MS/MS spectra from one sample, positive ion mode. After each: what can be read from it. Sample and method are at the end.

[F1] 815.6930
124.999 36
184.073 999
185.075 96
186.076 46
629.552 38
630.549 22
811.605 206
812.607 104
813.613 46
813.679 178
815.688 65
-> Ion C47H96N2O6P+, likely [M+H]+ of C47H95N2O6P; structure open. This scan alone may not settle the call. Confidence 0.74. Retention time: 11.6 min.

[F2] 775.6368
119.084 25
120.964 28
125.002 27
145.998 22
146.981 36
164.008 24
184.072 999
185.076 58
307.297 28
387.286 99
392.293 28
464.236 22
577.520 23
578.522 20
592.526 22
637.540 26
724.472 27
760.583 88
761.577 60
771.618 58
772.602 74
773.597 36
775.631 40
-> Likely the lipid PC O-36:1 (C44H88NO7P, [M+H]+). The selected precursor is its M+1 isotope peak. Confidence 0.74. Retention time: 11.6 min.

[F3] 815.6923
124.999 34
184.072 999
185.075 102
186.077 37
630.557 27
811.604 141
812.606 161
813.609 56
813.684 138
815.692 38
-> Ion C47H96N2O6P+, likely [M+H]+ of C47H95N2O6P; structure open. This scan alone may not settle the call. Confidence 0.76. Retention time: 11.6 min.

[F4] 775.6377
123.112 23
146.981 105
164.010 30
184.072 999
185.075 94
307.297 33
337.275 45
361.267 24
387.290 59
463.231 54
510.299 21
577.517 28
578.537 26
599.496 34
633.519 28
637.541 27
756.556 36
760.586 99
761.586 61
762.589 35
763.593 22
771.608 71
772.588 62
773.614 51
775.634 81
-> A weak lead: PC O-36:1, C44H88NO7P, [M+H]+. The selected precursor is its M+1 isotope peak. Confidence 0.70. Retention time: 11.7 min.

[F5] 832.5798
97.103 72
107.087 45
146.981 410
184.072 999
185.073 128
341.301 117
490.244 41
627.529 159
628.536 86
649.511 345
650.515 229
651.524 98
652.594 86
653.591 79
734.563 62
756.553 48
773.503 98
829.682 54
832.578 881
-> Best ion formula, uncertain: C46H84NNaO8P+. Likely class: Glycerophospholipids. Confidence 0.61. Retention time: 11.7 min.
Fragment ions: 341.301 = C21H41O3+; 773.503 = C43H75NaO8P+; 832.578 = precursor

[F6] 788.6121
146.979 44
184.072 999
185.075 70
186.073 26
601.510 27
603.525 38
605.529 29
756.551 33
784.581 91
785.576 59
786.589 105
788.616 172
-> Ion C44H87NO8P+, likely [M+H]+ of C44H86NO8P; structure open. Likely class: Glycerophospholipids. This scan alone may not settle the call. Confidence 0.90. Retention time: 11.7 min.

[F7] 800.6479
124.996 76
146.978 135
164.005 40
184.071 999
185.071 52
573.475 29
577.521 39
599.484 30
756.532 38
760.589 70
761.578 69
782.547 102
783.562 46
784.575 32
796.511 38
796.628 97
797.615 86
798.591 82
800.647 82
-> Likely the lipid PC O-38:2 (C46H90NO7P, [M+H]+). Confidence 0.72. Retention time: 11.7 min.

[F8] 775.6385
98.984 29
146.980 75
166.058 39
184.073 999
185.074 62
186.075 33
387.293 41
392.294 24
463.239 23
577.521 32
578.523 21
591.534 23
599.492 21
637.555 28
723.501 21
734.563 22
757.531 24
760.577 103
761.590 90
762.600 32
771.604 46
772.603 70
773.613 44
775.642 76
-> Likely the lipid PC O-36:1 (C44H88NO7P, [M+H]+). The selected precursor is its M+1 isotope peak. Confidence 0.70. Retention time: 11.8 min.

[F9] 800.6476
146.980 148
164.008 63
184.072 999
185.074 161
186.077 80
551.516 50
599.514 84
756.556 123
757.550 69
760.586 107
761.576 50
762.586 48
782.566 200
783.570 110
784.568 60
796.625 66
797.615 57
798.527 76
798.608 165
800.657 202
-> Likely the lipid PC O-38:2 (C46H90NO7P, [M+H]+). Retention time: 11.8 min.

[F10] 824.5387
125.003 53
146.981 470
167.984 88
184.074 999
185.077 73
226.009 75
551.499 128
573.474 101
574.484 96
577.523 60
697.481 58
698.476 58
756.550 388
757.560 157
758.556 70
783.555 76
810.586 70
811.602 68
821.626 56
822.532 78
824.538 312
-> Best ion formula, uncertain: C45H79NO10P+. Confidence 0.52. Retention time: 11.8 min.
Fragment ions: 226.009 = C5H9NO7P+; 551.499 = C35H67O4+

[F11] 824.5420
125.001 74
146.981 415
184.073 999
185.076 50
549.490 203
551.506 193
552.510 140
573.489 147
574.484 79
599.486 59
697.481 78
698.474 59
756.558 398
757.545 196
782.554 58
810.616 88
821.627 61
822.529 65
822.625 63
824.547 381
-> Best ion formula, uncertain: C45H79NO10P+. Confidence 0.52. Retention time: 11.8 min.
Fragment ions: 552.510 = C38H66NO+; 599.486 = C35H67O7+; 698.474 = C38H69NO8P+; 824.547 = precursor

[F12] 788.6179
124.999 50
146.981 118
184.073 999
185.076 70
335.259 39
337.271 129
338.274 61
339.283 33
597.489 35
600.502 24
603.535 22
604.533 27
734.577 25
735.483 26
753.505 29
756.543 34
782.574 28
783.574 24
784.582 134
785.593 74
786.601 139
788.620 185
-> Ion C44H87NO8P+, likely [M+H]+ of C44H86NO8P; structure open. Likely class: Glycerophospholipids. Confidence 0.91. Retention time: 11.8 min.
Fragment ions: 337.271 = C21H37O3+; 788.620 = precursor

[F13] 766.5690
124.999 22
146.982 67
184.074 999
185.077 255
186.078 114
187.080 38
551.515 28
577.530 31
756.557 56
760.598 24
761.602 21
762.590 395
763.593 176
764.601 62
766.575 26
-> Ion formula C44H81NO7P+; adduct and structure open. This scan alone may not settle the call. Confidence 0.96. Retention time: 11.9 min.

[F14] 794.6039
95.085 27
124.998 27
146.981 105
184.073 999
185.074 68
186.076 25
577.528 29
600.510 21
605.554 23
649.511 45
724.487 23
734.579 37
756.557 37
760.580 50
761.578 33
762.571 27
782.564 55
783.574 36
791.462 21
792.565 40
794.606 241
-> Ion C46H85NO7P+, likely [M+H]+ of C46H84NO7P; structure open. Likely class: Glycerophospholipids. This scan alone may not settle the call. Confidence 0.87. Retention time: 11.9 min.

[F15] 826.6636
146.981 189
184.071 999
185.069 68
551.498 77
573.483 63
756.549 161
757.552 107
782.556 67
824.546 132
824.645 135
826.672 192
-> Ion C48H93NO7P+, likely [M+H]+ of C48H92NO7P; structure open. Likely class: Glycerophospholipids. Confidence 0.83. Retention time: 11.9 min.
Fragment ions: 551.498 = C35H67O4+; 573.483 = C37H65O4+; 826.672 = precursor

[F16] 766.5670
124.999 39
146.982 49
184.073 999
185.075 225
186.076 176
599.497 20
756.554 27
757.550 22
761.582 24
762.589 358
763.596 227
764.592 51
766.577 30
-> Best ion formula, uncertain: C44H81NO7P+. Likely class: Glycerophospholipids. This scan alone may not settle the call. Confidence 0.87. Retention time: 12.0 min.

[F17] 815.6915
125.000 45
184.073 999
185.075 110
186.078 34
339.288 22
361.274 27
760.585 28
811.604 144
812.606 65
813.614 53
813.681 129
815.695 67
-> Ion C47H96N2O6P+, likely [M+H]+ of C47H95N2O6P; structure open. This scan alone may not settle the call. Confidence 0.72. Retention time: 12.0 min.

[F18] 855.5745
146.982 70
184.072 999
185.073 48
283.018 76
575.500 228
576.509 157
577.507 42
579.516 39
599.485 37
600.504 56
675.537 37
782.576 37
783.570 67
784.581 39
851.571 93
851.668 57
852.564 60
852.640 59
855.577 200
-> A weak lead: PC 42:10, C50H80NO8P, [M+H]+. The selected precursor is its M+1 isotope peak. Confidence 0.64. Retention time: 12.0 min.

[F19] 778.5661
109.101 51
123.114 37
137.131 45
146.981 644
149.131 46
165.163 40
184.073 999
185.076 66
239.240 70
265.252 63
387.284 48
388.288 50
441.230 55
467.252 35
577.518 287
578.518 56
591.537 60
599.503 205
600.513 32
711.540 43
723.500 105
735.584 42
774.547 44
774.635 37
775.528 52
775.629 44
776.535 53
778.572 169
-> Best ion formula, uncertain: C45H81NO7P+. This scan alone may not settle the call. Confidence 0.57. Retention time: 12.0 min.
Fragment ions: 109.101 = C8H13+; 137.131 = C10H17+; 149.131 = C11H17+; 165.163 = C12H21+; 265.252 = C18H33O+; 387.284 = C25H39O3+; 577.518 = C37H69O4+; 599.503 = C39H67O4+; 778.572 = precursor

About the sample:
Organism or sample type: Homo sapiens
Instrument: maXis
Extract: ethyl acetate:methanol:water 2:2:1
Clinical group: cystic fibrosis
Material: lung tissue
Project: Cystic Fibrosis Human lung tissue
